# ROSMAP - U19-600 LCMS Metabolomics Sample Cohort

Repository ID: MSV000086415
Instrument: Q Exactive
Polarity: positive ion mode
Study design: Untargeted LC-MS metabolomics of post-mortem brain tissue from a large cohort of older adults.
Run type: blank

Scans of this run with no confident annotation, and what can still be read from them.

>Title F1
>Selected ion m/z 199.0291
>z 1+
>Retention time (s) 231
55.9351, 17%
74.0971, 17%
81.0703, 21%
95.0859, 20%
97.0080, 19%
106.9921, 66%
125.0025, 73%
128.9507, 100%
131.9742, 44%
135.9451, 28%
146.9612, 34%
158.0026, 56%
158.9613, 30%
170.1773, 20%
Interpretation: Reads as inorganic or metal-containing ion. This scan alone may not settle the call. (p = 0.78)

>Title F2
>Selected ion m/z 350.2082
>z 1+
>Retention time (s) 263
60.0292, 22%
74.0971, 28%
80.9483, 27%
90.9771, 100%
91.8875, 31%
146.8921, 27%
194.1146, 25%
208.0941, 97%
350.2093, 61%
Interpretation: Ion formula probably C18H33KNO3+. This ion alone may not settle the call.

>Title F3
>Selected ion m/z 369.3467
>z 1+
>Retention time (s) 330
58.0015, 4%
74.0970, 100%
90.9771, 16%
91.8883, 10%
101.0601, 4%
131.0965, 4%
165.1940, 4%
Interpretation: Ion formula probably C22H45N2O2+. (p = 0.53).
Peak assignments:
  m/z 74.0970 C4H12N+
  m/z 101.0601 C5H9O2+

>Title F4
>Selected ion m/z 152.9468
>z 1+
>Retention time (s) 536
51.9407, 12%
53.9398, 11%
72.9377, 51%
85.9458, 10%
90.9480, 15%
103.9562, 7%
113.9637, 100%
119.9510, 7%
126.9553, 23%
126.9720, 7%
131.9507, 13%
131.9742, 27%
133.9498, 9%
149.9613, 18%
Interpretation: Reads as inorganic or metal-containing ion. (p = 0.80)
